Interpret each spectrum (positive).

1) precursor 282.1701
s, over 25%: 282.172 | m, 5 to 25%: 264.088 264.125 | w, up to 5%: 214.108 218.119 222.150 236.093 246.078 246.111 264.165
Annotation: Likely formula C15H23NO4 ([M+H]+, ion C15H24NO4+). Retention 2.5 min.

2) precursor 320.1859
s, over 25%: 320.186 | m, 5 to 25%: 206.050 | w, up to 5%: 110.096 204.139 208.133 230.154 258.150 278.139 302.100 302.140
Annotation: Composition C18H26NO4+; not identified further. A better scan would help confirm this. Retention 2.5 min.

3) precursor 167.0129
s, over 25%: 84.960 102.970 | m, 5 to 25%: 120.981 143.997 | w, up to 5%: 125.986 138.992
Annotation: Likely inorganic or metal-containing ion. Confidence 0.80. Retention 2.6 min.

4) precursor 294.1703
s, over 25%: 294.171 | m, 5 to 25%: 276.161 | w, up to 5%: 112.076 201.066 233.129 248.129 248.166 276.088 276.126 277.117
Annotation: Composition C16H24NO4+; not identified further. Retention 2.6 min.

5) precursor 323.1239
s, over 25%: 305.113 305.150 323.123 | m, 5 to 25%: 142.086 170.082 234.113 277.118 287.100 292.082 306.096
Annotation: Ion formula probably C15H19N2O6+. Confidence 0.83. Retention 2.6 min.
Peak assignments: 323.123 = C15H19N2O6+ precursor | 305.113 = C15H17N2O5+ (loss of H2O) | 292.082 = C14H14NO6+ (loss of CH5N) | 277.118 = C14H17N2O4+ (loss of CH2O2) | 234.113 = C13H16NO3+ (loss of C2H3NO3) | 170.082 = C8H12NO3+ | 142.086 = C7H12NO2+

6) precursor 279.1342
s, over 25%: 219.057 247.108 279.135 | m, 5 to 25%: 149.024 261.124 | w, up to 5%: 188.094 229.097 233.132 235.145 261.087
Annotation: Ion formula probably C14H19N2O4+. A better scan would help confirm this. Confidence 0.88. Retention 2.6 min.
Peak assignments: 279.135 = C14H19N2O4+ precursor | 261.124 = C14H17N2O3+ (loss of H2O) | 247.108 = C13H15N2O3+ (loss of CH4O) | 235.145 = C13H19N2O2+ (loss of CO2) | 229.097 = C13H13N2O2+ (loss of CH6O2) | 149.024 = C8H5O3+

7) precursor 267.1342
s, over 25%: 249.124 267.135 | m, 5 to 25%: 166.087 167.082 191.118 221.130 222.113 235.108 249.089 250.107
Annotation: Likely formula C13H18N2O4 ([M+H]+, ion C13H19N2O4+). Confidence 0.85. Retention 2.6 min.
Peak assignments: 267.135 = C13H19N2O4+ precursor | 250.107 = C13H16NO4+ (loss of NH3) | 249.124 = C13H17N2O3+ (loss of H2O) | 235.108 = C12H15N2O3+ (loss of CH4O) | 222.113 = C12H16NO3+ (loss of CH3NO) | 191.118 = C11H15N2O+ (loss of C2H4O3) | 167.082 = C8H11N2O2+ | 166.087 = C9H12NO2+

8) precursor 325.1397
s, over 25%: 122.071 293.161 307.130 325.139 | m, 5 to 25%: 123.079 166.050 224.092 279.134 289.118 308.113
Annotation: Composition C15H21N2O6+; not identified further. Confidence 0.99. Retention 2.6 min.
Peak assignments: 325.139 = C15H21N2O6+ precursor | 308.113 = C15H18NO6+ (loss of NH3) | 307.130 = C15H19N2O5+ (loss of H2O) | 289.118 = C15H17N2O4+ (loss of 2 H2O) | 279.134 = C14H19N2O4+ (loss of CH2O2) | 224.092 = C11H14NO4+ | 166.050 = C8H8NO3+

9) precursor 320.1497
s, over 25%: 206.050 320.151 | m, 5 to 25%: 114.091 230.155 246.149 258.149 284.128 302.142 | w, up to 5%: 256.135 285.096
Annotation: Likely formula C17H21NO5 ([M+H]+, ion C17H22NO5+). Retention 2.6 min.

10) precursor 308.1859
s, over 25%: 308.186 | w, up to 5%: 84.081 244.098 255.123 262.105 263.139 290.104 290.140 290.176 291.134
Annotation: Ion formula probably C17H26NO4+. Retention 2.6 min.

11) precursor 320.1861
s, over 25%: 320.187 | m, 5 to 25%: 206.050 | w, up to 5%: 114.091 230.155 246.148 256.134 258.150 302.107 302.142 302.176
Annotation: Ion formula probably C18H26NO4+. Retention 2.7 min.

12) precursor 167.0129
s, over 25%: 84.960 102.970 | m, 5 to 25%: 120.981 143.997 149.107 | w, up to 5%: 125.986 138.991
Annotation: Likely inorganic or metal-containing ion. Confidence 0.80. Retention 2.7 min.

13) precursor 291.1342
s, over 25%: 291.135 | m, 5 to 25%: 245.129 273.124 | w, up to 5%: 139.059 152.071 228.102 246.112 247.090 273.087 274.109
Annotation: Likely formula C15H18N2O4 ([M+H]+, ion C15H19N2O4+). Confidence 0.72. Retention 2.7 min.
Peak assignments: 291.135 = C15H19N2O4+ precursor | 273.124 = C15H17N2O3+ (loss of H2O) | 246.112 = C14H16NO3+ (loss of CH3NO) | 245.129 = C14H17N2O2+ (loss of CH2O2) | 228.102 = C14H14NO2+ (loss of CH5NO2) | 152.071 = C8H10NO2+

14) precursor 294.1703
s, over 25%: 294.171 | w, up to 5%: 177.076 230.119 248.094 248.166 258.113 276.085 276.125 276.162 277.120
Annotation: Ion formula probably C16H24NO4+. Retention 2.7 min.

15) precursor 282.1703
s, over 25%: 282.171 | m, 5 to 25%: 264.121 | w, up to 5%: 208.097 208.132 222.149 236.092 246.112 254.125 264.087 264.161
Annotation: Likely formula C15H23NO4 ([M+H]+, ion C15H24NO4+). Retention 2.7 min.

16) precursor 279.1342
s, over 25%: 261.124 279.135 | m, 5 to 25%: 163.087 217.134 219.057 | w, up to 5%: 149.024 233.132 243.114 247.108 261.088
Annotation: Ion formula probably C14H19N2O4+. A better scan would help confirm this. Confidence 0.88. Retention 2.7 min.
Peak assignments: 279.135 = C14H19N2O4+ precursor | 261.124 = C14H17N2O3+ (loss of H2O) | 247.108 = C13H15N2O3+ (loss of CH4O) | 243.114 = C14H15N2O2+ (loss of 2 H2O) | 217.134 = C13H17N2O+ (loss of CH2O3) | 163.087 = C9H11N2O+ | 149.024 = C8H5O3+

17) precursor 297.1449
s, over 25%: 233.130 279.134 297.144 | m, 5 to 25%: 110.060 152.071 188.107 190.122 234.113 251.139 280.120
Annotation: Composition C14H21N2O5+; not identified further. Confidence 0.99. Retention 2.7 min.
Peak assignments: 297.144 = C14H21N2O5+ precursor | 279.134 = C14H19N2O4+ (loss of H2O) | 251.139 = C13H19N2O3+ (loss of CH2O2) | 234.113 = C13H16NO3+ (loss of CH5NO2) | 190.122 = C12H16NO+ | 188.107 = C12H14NO+ | 152.071 = C8H10NO2+ | 110.060 = C6H8NO+

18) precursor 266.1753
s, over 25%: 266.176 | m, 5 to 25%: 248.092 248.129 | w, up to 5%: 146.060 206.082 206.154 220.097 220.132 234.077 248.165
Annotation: Ion formula probably C15H24NO3+. Retention 2.7 min.

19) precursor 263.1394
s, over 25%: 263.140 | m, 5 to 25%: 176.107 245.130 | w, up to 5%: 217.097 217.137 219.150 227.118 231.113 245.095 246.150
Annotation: Ion formula probably C14H19N2O3+. Retention 2.8 min.

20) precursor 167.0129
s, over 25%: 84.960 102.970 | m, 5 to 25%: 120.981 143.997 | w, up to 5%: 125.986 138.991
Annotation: Likely inorganic or metal-containing ion. Confidence 0.80. Retention 2.8 min.

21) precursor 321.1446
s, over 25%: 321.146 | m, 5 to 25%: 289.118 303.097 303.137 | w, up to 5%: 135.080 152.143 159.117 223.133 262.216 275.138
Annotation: Likely formula C16H20N2O5 ([M+H]+, ion C16H21N2O5+). Retention 2.8 min.

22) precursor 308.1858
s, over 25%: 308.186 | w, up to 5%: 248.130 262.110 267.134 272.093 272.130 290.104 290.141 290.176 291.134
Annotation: Likely formula C17H25NO4 ([M+H]+, ion C17H26NO4+). Retention 2.8 min.

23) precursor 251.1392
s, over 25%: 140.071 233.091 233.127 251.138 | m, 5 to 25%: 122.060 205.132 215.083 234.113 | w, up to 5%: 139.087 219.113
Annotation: Precursor loses NH3 to 234.113, CH4O to 219.113. By mass alone: 140.071 C7H10NO2+, 139.087 C7H11N2O+, 122.060 C7H8NO+. Retention 2.8 min.

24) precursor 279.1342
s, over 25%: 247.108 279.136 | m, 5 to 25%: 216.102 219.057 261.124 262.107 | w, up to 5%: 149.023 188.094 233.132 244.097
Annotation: Precursor loses NH3 to 262.107, H2O to 261.124, CH4O to 247.108, H2O + NH3 to 244.097. Retention 2.8 min.

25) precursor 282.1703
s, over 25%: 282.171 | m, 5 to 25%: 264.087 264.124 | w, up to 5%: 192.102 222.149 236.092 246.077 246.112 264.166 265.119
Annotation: Likely formula C15H23NO4 ([M+H]+, ion C15H24NO4+). Retention 2.8 min.

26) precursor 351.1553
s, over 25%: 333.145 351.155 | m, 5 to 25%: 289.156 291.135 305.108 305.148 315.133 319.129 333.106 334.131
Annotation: Ion formula probably C17H23N2O6+. A better scan would help confirm this. Confidence 0.82. Retention 2.9 min.
Structure candidates for C17H22N2O6 [M+H]+, most likely first: NC1C2C(CC(=O)O)OCC=C3CN4CCC1(C(=O)C(=O)O)C4CC32 (10%) | not listed (90%)
Peak assignments: 351.155 = C17H23N2O6+ precursor | 333.145 = C17H21N2O5+ (loss of H2O) | 319.129 = C16H19N2O5+ (loss of CH4O) | 291.135 = C15H19N2O4+ (loss of C2H4O2) | 289.156 = C16H21N2O3+ (loss of CH2O3)

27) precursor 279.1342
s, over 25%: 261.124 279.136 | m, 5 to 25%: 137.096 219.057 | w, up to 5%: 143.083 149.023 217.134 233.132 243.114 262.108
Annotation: Precursor loses H2O to 261.124, 2 H2O to 243.114. By mass alone: 137.096 C9H13O+. Retention 2.9 min.

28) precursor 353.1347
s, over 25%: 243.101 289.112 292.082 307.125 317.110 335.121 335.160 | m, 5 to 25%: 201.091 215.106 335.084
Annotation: Ion formula probably C16H21N2O7+. A better scan would help confirm this. Retention 3.0 min.

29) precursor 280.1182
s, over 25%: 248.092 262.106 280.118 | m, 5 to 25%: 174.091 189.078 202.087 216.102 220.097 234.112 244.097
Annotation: Composition C14H18NO5+; not identified further. A better scan would help confirm this. Confidence 0.98. Retention 3.0 min.
Peak assignments: 280.118 = C14H18NO5+ precursor | 248.092 = C13H14NO4+ (loss of CH4O) | 244.097 = C14H14NO3+ (loss of 2 H2O) | 234.112 = C13H16NO3+ (loss of CH2O2) | 220.097 = C12H14NO3+ (loss of C2H4O2) | 216.102 = C13H14NO2+ (loss of CH2O2 + H2O) | 202.087 = C12H12NO2+ (loss of C2H6O3) | 174.091 = C11H12NO+

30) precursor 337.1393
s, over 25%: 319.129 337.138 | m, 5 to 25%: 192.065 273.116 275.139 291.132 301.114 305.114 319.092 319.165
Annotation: Ion formula probably C16H21N2O6+. Confidence 0.85. Retention 3.0 min.
Peak assignments: 337.138 = C16H21N2O6+ precursor | 319.129 = C16H19N2O5+ (loss of H2O) | 305.114 = C15H17N2O5+ (loss of CH4O) | 275.139 = C15H19N2O3+ (loss of CH2O3) | 192.065 = C10H10NO3+

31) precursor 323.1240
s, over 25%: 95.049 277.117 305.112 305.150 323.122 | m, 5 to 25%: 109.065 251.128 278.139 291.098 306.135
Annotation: Likely formula C15H18N2O6 ([M+H]+, ion C15H19N2O6+). Retention 3.1 min.

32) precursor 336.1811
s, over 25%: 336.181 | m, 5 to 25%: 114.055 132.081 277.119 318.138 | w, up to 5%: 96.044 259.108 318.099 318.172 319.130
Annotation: Ion formula probably C18H26NO5+. A better scan would help confirm this. Retention 3.1 min.

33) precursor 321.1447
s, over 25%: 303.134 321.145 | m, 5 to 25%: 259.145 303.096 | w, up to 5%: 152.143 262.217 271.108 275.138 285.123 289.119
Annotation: Composition C16H21N2O5+; not identified further. A better scan would help confirm this. Confidence 0.92. Retention 3.1 min.
Peak assignments: 321.145 = C16H21N2O5+ precursor | 303.134 = C16H19N2O4+ (loss of H2O) | 289.119 = C15H17N2O4+ (loss of CH4O) | 285.123 = C16H17N2O3+ (loss of 2 H2O) | 275.138 = C15H19N2O3+ (loss of CH2O2) | 271.108 = C15H15N2O3+ (loss of CH6O2) | 259.145 = C15H19N2O2+ (loss of CH2O3) | 152.143 = C10H18N+

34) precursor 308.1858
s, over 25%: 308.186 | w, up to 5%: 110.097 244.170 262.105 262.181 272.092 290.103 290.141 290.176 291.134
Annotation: Ion formula probably C17H26NO4+. Confidence 0.86. Retention 3.1 min.
Peak assignments: 308.186 = C17H26NO4+ precursor | 290.176 = C17H24NO3+ (loss of H2O) | 262.181 = C16H24NO2+ (loss of CH2O2) | 244.170 = C16H22NO+ (loss of CH2O2 + H2O) | 110.097 = C7H12N+

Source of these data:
Source given for the study: environmental samples
Instrument: Q Exactive
Extract: solid phase extraction (PPL), methanol
Method: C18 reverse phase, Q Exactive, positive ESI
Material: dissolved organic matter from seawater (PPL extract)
Project: Lab ETNP 2017 and 2018
